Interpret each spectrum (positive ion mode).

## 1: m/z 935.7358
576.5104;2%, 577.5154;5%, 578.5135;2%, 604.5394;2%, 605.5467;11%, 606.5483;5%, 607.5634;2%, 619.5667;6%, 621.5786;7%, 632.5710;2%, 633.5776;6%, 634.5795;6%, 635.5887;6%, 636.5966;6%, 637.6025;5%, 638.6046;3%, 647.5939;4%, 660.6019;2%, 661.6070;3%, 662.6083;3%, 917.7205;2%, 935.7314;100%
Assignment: Ion formula probably C57H100NaO8+. RT 11.1 min.
Annotated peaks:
577.5154: C35H70NaO4+
605.5467: C37H74NaO4+
621.5786: C38H78NaO4+
633.5776: C39H78NaO4+
647.5939: C40H80NaO4+
917.7205: C57H98NaO7+ (loss of H2O)
935.7314: precursor

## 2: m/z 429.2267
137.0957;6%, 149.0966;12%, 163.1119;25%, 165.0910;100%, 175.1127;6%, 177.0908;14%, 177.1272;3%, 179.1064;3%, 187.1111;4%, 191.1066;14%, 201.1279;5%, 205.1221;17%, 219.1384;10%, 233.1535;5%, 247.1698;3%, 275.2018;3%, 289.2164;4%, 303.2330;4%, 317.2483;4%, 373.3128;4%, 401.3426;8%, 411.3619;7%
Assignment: Ion formula probably C25H33O6+. RT 11.3 min.
Annotated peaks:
137.0957: C9H13O+
149.0966: C10H13O+
163.1119: C11H15O+
165.0910: C10H13O2+
175.1127: C12H15O+
177.0908: C11H13O2+
191.1066: C12H15O2+
201.1279: C14H17O+
205.1221: C13H17O2+
219.1384: C14H19O2+
233.1535: C15H21O2+

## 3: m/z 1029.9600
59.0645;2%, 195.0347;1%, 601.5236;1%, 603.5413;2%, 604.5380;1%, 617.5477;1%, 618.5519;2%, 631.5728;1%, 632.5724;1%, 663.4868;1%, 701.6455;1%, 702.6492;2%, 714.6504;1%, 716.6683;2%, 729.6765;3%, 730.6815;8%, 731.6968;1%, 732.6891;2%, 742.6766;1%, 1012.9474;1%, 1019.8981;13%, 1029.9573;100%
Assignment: Ion formula probably C66H126NO6+. What was isolated is the M+1 isotope of that ion. RT 11.6 min.

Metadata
Study organism: Homo sapiens/Rattus norvegicus
Method: QTOF positive mode
Data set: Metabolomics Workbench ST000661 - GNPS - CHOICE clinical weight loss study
